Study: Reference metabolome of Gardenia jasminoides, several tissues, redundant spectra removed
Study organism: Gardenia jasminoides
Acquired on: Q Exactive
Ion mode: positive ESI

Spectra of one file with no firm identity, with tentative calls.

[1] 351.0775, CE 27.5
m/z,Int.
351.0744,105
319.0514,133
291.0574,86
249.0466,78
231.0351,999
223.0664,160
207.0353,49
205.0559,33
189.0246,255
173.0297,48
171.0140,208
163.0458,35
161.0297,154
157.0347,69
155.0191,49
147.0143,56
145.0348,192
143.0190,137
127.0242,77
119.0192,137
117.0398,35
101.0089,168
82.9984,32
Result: Mass differences fit CH4O to 319.0514, C6H10O5 to 189.0246, C6H12O6 to 171.0140. No formula scored well. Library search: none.

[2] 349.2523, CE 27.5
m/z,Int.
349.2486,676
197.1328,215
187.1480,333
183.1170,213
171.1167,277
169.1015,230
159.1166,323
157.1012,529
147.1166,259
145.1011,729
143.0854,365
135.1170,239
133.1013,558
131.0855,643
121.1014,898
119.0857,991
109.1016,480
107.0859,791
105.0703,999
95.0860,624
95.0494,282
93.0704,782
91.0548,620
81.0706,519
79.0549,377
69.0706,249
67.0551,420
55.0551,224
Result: Ranked ion formulas (unconfirmed): C25H33O+ 0.78. Under C25H33O+: fragment formulas: 197.1328 C15H17+, 187.1480 C14H19+, 183.1170 C14H15+, 171.1167 C13H15+, 169.1015 C13H13+, 159.1166 C12H15+, 157.1012 C12H13+, 147.1166 C11H15+, 145.1011 C11H13+, 143.0854 C11H11+, 135.1170 C10H15+, 133.1013 C10H13+, 131.0855 C10H11+, 121.1014 C9H13+, 119.0857 C9H11+, 109.1016 C8H13+, 107.0859 C8H11+, 105.0703 C8H9+, 95.0860 C7H11+, 95.0494 C6H7O+, 93.0704 C7H9+, 91.0548 C7H7+, 81.0706 C6H9+, 79.0549 C6H7+, 69.0706 C5H9+, 67.0551 C5H7+, 55.0551 C4H7+. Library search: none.

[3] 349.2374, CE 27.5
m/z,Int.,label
349.2370,999,C21H33O4+ precursor
317.0808,166,
289.0864,251,
285.0549,171,
275.2008,686,C18H27O2+ (C3H6O2 lost)
257.1902,603,C18H25O+ (C3H8O3 lost)
257.0594,194,
239.1789,185,
229.0646,250,
159.1169,232,C12H15+
147.1168,322,C11H15+
145.1014,791,C11H13+
133.1014,349,C10H13+
131.0858,272,C10H11+
125.0963,157,C8H13O+
119.0858,341,C9H11+
117.0702,184,C9H9+
107.0860,895,C8H11+
105.0704,723,C8H9+
95.0862,272,C7H11+
93.0705,444,C7H9+
91.0548,609,C7H7+
81.0706,430,C6H9+
79.0550,777,C6H7+
69.0707,197,C5H9+
67.0551,448,C5H7+
57.0344,260,C3H5O+
55.0551,376,C4H7+
Result: Tentatively the lipid MG 18:4;O (C21H34O5, [M+H-H2O]+).

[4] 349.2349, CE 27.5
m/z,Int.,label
349.2350,999,C19H34NaO4+ precursor
345.9639,5,
266.1761,5,
249.1459,5,C13H22NaO3+
237.8377,6,
235.1312,12,C12H20NaO3+
159.1170,6,C12H15+
152.8514,5,
149.1342,5,
135.1172,5,C10H15+
121.1018,6,C9H13+
119.0856,8,C9H11+
107.9965,5,
107.0858,7,C8H11+
96.8654,5,
95.0861,8,C7H11+
93.0705,10,C7H9+
91.0548,8,C7H7+
82.0525,5,
81.0706,7,C6H9+
79.0547,7,C6H7+
69.0704,9,C5H9+
67.0551,8,C5H7+
57.0706,5,C4H9+
Result: Ion formula probably C19H34NaO4+.

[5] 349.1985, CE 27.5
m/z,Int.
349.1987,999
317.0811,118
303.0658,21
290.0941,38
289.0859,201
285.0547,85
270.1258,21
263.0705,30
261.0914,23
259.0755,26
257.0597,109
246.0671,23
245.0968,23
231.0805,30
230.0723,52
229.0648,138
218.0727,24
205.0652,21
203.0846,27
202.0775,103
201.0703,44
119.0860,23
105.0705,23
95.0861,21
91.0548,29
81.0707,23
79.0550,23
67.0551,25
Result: Fragments with one fitting formula: 119.0860 C9H11+, 105.0705 C8H9+, 95.0861 C7H11+, 91.0548 C7H7+. No formula scored well. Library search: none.

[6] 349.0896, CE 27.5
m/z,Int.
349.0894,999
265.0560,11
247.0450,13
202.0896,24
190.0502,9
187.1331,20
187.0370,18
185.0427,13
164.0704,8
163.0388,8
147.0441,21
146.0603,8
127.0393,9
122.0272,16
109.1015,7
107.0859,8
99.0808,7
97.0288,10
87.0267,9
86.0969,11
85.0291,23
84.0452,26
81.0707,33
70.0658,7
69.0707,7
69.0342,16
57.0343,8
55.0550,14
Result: Mass differences fit C6H10O5 to 187.0370. Fragments with one fitting formula: 127.0393 C6H7O3+, 109.1015 C8H13+, 107.0859 C8H11+, 99.0808 C6H11O+, 97.0288 C5H5O2+, 86.0969 C5H12N+, 85.0291 C4H5O2+. Often a marker: 86.0969 (leucine or isoleucine immonium); isomers are possible. No formula scored well. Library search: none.

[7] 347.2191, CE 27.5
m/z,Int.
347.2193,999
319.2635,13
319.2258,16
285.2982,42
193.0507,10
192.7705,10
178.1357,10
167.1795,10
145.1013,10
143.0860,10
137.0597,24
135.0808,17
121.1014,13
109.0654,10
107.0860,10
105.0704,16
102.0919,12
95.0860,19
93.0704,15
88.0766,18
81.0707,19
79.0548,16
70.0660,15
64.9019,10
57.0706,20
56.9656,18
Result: Mass differences fit CO to 319.2258. Fragments with one fitting formula: 167.1795 C12H23+, 145.1013 C11H13+, 143.0860 C11H11+, 135.0808 C9H11O+, 121.1014 C9H13+, 109.0654 C7H9O+, 107.0860 C8H11+, 105.0704 C8H9+, 102.0919 C5H12NO+, 95.0860 C7H11+, 93.0704 C7H9+, 79.0548 C6H7+. No formula scored well. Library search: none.

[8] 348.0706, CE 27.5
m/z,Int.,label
348.0706,102,C10H15N5O7P+ precursor
136.0619,999,C5H6N5+ protonated adenine
98.9759,35,
85.0291,65,C4H5O2+
Result: Likely adenosine 5'-monophosphate, Nc1ncnc2c1ncn2C1OC(COP(=O)(O)O)C(O)C1O (C10H14N5O7P, [M+H]+). Likely class: Purine nucleotides.
Candidates for C10H14N5O7P [M+H]+, with the chance of each: adenosine 5'-monophosphate, Nc1ncnc2c1ncn2C1OC(COP(=O)(O)O)C(O)C1O, p=0.77; 2'-Adenylic acid, Nc1ncnc2c1ncn2C1OC(CO)C(O)C1OP(=O)(O)O, p=0.05; 3'-AMP, Nc1ncnc2c1ncn2C1OC(CO)C(OP(=O)(O)O)C1O, p=0.04; 7-(5-O-phosphono-ribofuranosyl)-7H-purin-2-amine, N=c1nc2ncn(C3OC(COP(=O)(O)O)C(O)C3O)c2c[nH]1, p=0.03; none of these, p=0.11

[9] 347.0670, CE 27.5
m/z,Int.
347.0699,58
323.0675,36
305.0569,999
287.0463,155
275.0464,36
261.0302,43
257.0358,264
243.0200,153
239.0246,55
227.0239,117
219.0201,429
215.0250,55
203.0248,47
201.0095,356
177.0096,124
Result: Mass differences fit C2H2O to 305.0569, C2H4O2 to 287.0463, C6H10O4 to 201.0095. No formula scored well. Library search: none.

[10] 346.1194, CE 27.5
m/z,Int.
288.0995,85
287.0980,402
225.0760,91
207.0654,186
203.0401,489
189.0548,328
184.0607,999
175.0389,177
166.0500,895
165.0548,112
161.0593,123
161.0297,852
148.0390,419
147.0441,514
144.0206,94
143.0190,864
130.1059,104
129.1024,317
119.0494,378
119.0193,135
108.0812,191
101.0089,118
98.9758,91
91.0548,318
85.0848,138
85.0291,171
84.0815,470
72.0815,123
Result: Fragments with one fitting formula: 129.1024 C6H13N2O+, 108.0812 C7H10N+, 91.0548 C7H7+. Often a marker: 91.0548 (benzyl or tropylium); isomers are possible. No formula scored well. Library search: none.

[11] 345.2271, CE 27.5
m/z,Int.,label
213.1850,452,C13H25O2+
195.1745,202,C13H23O+
177.1639,999,C13H21+
149.1331,39,
137.1324,60,C10H17+
137.0598,44,C8H9O2+
135.1168,86,C10H15+
125.0964,56,C8H13O+
121.1014,490,C9H13+
111.0810,80,C7H11O+
109.1012,87,C8H13+
107.0860,301,C8H11+
105.0701,34,
99.0809,224,C6H11O+
97.1018,38,
95.0860,219,C7H11+
93.0704,96,C7H9+
85.0654,39,
85.0290,31,
83.0862,64,C6H11+
81.0705,125,C6H9+
79.0548,47,C6H7+
73.0292,84,C3H5O2+
69.0707,111,C5H9+
67.0550,37,
55.0551,73,C4H7+
Result: Ion C18H33O6+, likely [M+H]+ of C18H32O6; structure open.

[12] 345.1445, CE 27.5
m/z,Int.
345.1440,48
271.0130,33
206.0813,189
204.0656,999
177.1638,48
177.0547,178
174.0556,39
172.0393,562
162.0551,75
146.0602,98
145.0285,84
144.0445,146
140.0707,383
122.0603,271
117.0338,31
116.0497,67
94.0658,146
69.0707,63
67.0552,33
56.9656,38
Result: Ranked ion formulas (unconfirmed): C18H21N2O5+ 0.76. If right, neutral C18H20N2O5, [M+H]+. Under C18H21N2O5+: fragment formulas: 206.0813 C11H12NO3+, 204.0656 C11H10NO3+, 177.0547 C10H9O3+, 172.0393 C10H6NO2+, 162.0551 C9H8NO2+, 146.0602 C9H8NO+, 145.0285 C9H5O2+, 144.0445 C9H6NO+, 140.0707 C7H10NO2+, 122.0603 C7H8NO+, 116.0497 C8H6N+, 94.0658 C6H8N+, 69.0707 C5H9+. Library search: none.

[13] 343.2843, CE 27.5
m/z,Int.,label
325.2748,112,C20H37O3+ (H2O lost)
307.2636,304,C20H35O2+ (2 H2O lost)
279.2681,82,C19H35O+ (CH2O2 + H2O lost)
261.2574,87,C19H33+ (CH6O4 lost)
163.1480,106,C12H19+
149.1324,192,C11H17+
145.1012,98,C11H13+
137.1327,108,C10H17+
135.1171,112,C10H15+
123.1171,259,C9H15+
121.1018,257,C9H13+
119.0859,140,C9H11+
109.1016,460,C8H13+
107.0861,309,C8H11+
105.0704,142,C8H9+
97.1016,187,C7H13+
95.0861,922,C7H11+
93.0706,296,C7H9+
91.0549,127,C7H7+
83.0861,171,C6H11+
81.0706,999,C6H9+
79.0548,168,C6H7+
71.0863,94,C5H11+
69.0707,443,C5H9+
67.0552,273,C5H7+
57.0706,160,C4H9+
56.9657,103,
55.0551,209,C4H7+
Result: Ion C20H39O4+, likely [M+H]+ of C20H38O4; structure open.

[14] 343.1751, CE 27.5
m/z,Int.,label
181.1223,348,C11H17O2+
181.0860,88,C10H13O3+
181.0496,49,C9H9O4+
165.1273,78,C11H17O+
163.1118,999,C11H15O+
145.1013,145,C11H13+
145.0497,166,C6H9O4+
135.1169,55,C10H15+
135.0805,45,C9H11O+
127.0393,113,C6H7O3+
125.0600,290,C7H9O2+
121.1015,105,C9H13+
109.0288,53,C6H5O2+
107.0860,134,C8H11+
105.0699,56,C8H9+
99.0443,45,C5H7O2+
97.0654,55,C6H9O+
97.0289,173,C5H5O2+
95.0497,266,C6H7O+
93.0705,63,C7H9+
91.0395,42,C3H7O3+
85.0291,527,C4H5O2+
83.0499,111,C5H7O+
81.0705,51,C6H9+
81.0341,114,C5H5O+
69.0344,222,C4H5O+
61.0293,69,C2H5O2+
57.0343,45,C3H5O+
Result: Ion C17H27O7+, likely [M+H]+ of C17H26O7; structure open.
Candidates for C17H26O7 [M+H]+, with the chance of each: Jasmolone glucoside, CCC=CCC1=C(C)C(OC2OC(CO)C(O)C(O)C2O)CC1=O, p=0.13; none of these, p=0.87

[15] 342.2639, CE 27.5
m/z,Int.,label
275.2012,563,C18H27O2+ (CH9NO2 lost)
159.1165,221,C12H15+
147.1167,230,C11H15+
145.1012,279,C11H13+
139.1119,216,C9H15O+
133.1013,347,C10H13+
131.0855,342,C10H11+
125.0963,247,C8H13O+
121.1016,528,C9H13+
119.0859,440,C9H11+
117.0703,251,C9H9+
109.1016,370,C8H13+
107.0861,999,C8H11+
105.0705,594,C8H9+
97.1016,284,C7H13+
97.0654,332,C6H9O+
95.0861,630,C7H11+
93.0704,962,C7H9+
91.0549,544,C7H7+
83.0863,342,C6H11+
83.0501,308,C5H7O+
81.0706,898,C6H9+
79.0550,833,C6H7+
71.0499,228,C4H7O+
69.0707,480,C5H9+
67.0551,901,C5H7+
57.0344,417,C3H5O+
55.0551,487,C4H7+
Result: Ion C19H36NO4+, likely [M+NH4]+ of C19H32O4; structure open.

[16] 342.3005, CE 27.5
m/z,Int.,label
342.3004,146,C20H40NO3+ precursor
325.2740,44,C20H37O3+ (NH3 lost)
324.2897,460,C20H38NO2+ (H2O lost)
200.1645,37,
198.1485,32,
109.1014,56,C8H13+
97.1017,32,
95.0862,109,C7H11+
93.0705,32,
83.0861,52,C6H11+
81.0707,142,C6H9+
79.0548,48,C6H7+
71.0862,50,C5H11+
69.0707,83,C5H9+
67.0551,146,C5H7+
62.0609,999,C2H8NO+
57.0708,66,C4H9+
55.0551,76,C4H7+
Result: Ion C20H40NO3+, likely [M+H]+ of C20H39NO3; structure open. Likely class: Organonitrogen compounds.

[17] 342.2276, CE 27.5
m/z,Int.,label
289.1783,400,
247.1326,228,C15H19O3+ (C3H13NO2 lost)
239.1267,250,
237.1480,244,
221.1169,462,
193.1221,301,C12H17O2+
189.1127,497,C9H17O4+
159.0805,999,C11H11O+
135.0804,238,C9H11O+
125.0964,439,C8H13O+
121.0288,332,C7H5O2+
119.0855,293,C9H11+
107.0859,266,C8H11+
107.0492,273,C7H7O+
105.0701,363,C8H9+
97.1017,459,C7H13+
97.0651,312,C6H9O+
95.0496,386,C6H7O+
93.0704,345,C7H9+
91.0547,433,C7H7+
85.0289,236,C4H5O2+
83.0863,380,C6H11+
81.0706,419,C6H9+
81.0340,293,C5H5O+
79.0550,540,C6H7+
69.0705,328,C5H9+
67.0551,675,C5H7+
55.0551,663,C4H7+
Result: Ion C18H32NO5+, likely [M+NH4]+ of C18H28O5; structure open.

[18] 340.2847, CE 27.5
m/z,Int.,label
340.2847,435,C20H38NO3+ precursor
323.2579,71,C20H35O3+ (NH3 lost)
322.2741,496,C20H36NO2+ (H2O lost)
214.1439,156,C11H20NO3+
196.1336,142,C11H18NO2+
135.1169,47,C10H15+
124.1122,47,C8H14N+
109.1017,64,C8H13+
107.0860,64,C8H11+
95.0861,105,C7H11+
93.0706,74,C7H9+
83.0862,42,C6H11+
81.0706,150,C6H9+
79.0549,115,C6H7+
69.0708,112,C5H9+
67.0551,145,C5H7+
62.0609,999,C2H8NO+
55.0552,80,C4H7+
Result: Tentatively the lipid NAE 18:2;O (C20H37NO3, [M+H]+).

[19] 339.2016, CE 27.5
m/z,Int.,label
321.1425,67,
321.0934,70,
189.0547,999,
178.0867,68,
177.1486,231,C9H21O3+
177.0547,239,C10H9O3+
163.0391,405,C9H7O3+
160.0759,146,
159.1382,245,C9H19O2+
147.0442,818,C9H7O2+
145.0285,152,C9H5O2+
141.1274,522,C9H17O+
135.0440,106,C8H7O2+
129.0337,90,C9H5O+
123.1171,93,C9H15+
122.0603,117,
119.0494,235,C8H7O+
117.0337,79,C8H5O+
116.0170,74,
91.0548,120,C7H7+
85.0655,75,C5H9O+
85.0291,69,C4H5O2+
81.0706,350,C6H9+
73.0292,150,C3H5O2+
71.0500,506,C4H7O+
69.0344,67,C4H5O+
67.0551,168,C5H7+
57.0344,68,C3H5O+
Result: Ion C15H31O8+, likely [M+H]+ of C15H30O8; structure open.
